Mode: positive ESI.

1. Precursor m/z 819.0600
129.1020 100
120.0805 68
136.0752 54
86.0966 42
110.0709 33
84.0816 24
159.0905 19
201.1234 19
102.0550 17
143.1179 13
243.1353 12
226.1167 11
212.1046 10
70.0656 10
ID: Fragments with one fitting formula: 143.1179 C7H15N2O+, 102.0550 C4H8NO2+, 86.0966 C5H12N+, 84.0816 C5H10N+, 70.0656 C4H8N+. Commonly read as 86.0966 (leucine or isoleucine immonium), 84.0816 (lysine or pipecolate immonium), though other structures fit. It comes off at 4.3 min.

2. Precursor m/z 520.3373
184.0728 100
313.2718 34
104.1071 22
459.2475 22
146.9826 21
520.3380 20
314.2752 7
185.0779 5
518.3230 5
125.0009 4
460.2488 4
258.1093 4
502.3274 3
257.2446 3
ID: A weak lead: LPC 18:2, C26H50NO7P, [M+H]+. It comes off at 6.1 min.
Peak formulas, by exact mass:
  m/z 104.1071 C5H14NO+
  m/z 184.0728 C5H15NO4P+
  m/z 313.2718 C19H37O3+
  m/z 520.3380 C26H51NO7P+ (precursor)

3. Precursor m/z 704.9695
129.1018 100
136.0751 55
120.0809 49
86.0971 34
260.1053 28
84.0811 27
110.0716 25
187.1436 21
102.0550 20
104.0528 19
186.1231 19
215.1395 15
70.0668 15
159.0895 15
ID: Fragments with one fitting formula: 102.0550 C4H8NO2+, 86.0971 C5H12N+, 84.0811 C5H10N+. Commonly read as 86.0971 (leucine or isoleucine immonium), 84.0811 (lysine or pipecolate immonium), though other structures fit. It comes off at 3.9 min.

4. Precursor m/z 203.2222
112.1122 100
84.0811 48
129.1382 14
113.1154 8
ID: [M+H]+ of C10H26N4, probably Spermine, NCCCNCCCCNCCCN. Much of the strong signal is not assigned to this ion. It comes off at 0.2 min.

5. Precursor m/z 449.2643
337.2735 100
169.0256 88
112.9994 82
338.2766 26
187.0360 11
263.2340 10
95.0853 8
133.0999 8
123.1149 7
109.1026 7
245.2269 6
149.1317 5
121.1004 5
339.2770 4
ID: [M+H]+ of C22H41O7P; a weak lead is CCCCCC=CCC=CCCCCCCCC(=O)OCC(O)COP(=O)(O)OC or something close to it. Likely class: Glycerophospholipids. It comes off at 6.5 min.
Possible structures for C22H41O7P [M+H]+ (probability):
  CCCCCC=CCC=CCCCCCCCC(=O)OCC(O)COP(=O)(O)OC: 58%
  CCCCCC=CCC=CCCCCCCCC(=O)OC(CO)COP(=O)(O)OC (in silico): 4%
  other: 38%
Peak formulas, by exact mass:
  m/z 95.0853 C7H11+
  m/z 112.9994 CH6O4P+
  m/z 121.1004 C9H13+
  m/z 133.0999 C10H13+
  m/z 149.1317 C11H17+
  m/z 169.0256 C4H10O5P+
  m/z 187.0360 C4H12O6P+
  m/z 245.2269 C18H29+
  m/z 337.2735 C21H37O3+

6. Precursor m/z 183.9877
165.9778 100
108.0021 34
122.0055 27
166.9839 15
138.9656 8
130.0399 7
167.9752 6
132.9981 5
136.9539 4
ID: Tentatively 2-hydroxysulfanyl-1,3-benzothiazole, OSc1nc2ccccc2s1 (C7H5NOS2, [M+H]+). It comes off at 4.0 min.
Possible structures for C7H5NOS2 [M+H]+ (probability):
  2-hydroxysulfanyl-1,3-benzothiazole, OSc1nc2ccccc2s1: 60%
  other: 40%
Peak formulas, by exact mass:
  m/z 108.0021 C6H4S+•
  m/z 122.0055 C6H4NS+
  m/z 165.9778 C7H4NS2+

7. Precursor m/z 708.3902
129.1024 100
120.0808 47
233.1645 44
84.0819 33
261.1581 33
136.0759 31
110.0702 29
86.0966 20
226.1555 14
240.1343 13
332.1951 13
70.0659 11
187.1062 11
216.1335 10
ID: Fragments with one fitting formula: 86.0966 C5H12N+, 70.0659 C4H8N+. Commonly read as 86.0966 (leucine or isoleucine immonium), though other structures fit. It comes off at 3.7 min.

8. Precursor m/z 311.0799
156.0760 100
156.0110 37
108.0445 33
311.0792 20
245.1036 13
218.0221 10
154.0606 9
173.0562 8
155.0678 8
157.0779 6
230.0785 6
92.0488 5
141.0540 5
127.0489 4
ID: [M+H]+ of C12H14N4O4S, probably Sulfadimethoxine, COc1cc(NS(=O)(=O)c2ccc(N)cc2)nc(OC)n1. Likely class: Benzene and substituted derivatives. It comes off at 3.8 min.
Possible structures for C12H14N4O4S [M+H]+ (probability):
  Sulfadimethoxine, COc1cc(NS(=O)(=O)c2ccc(N)cc2)nc(OC)n1: 79%
  sulphamoprine, COc1cc(OC)nc(NS(=O)(=O)c2ccc(N)cc2)n1: 9%
  Sulfadoxine, COc1ncnc(NS(=O)(=O)c2ccc(N)cc2)c1OC: 5%
  other: 7%
Peak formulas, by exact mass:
  m/z 92.0488 C6H6N+ (piece *c1ccc(N)cc1)
  m/z 108.0445 C6H6NO+
  m/z 127.0489 C5H7N2O2+
  m/z 141.0540 C7H9O3+
  m/z 154.0606 C6H8N3O2+ (piece *Nc1cc(OC)nc(OC)n1)
  m/z 156.0110 C6H6NO2S+ (piece *S(=O)(=O)c1ccc(N)cc1)
  m/z 156.0760 C6H10N3O2+ (piece *Nc1cc(OC)nc(OC)n1)
  m/z 173.0562 C6H9N2O4+
  m/z 218.0221 C6H8N3O4S+ (piece *S(=O)(=O)Nc1cc(OC)nc(OC)n1)
  m/z 245.1036 C12H13N4O2+
  m/z 311.0792 C12H15N4O4S+ (precursor)

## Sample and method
Organism or sample type: Homo sapiens
Instrument: impact
Clinical group: inflammatory bowel disease
Material: intestinal biopsy
Keywords: IBD, Biopsy, GNPS, metabolomics
Accession: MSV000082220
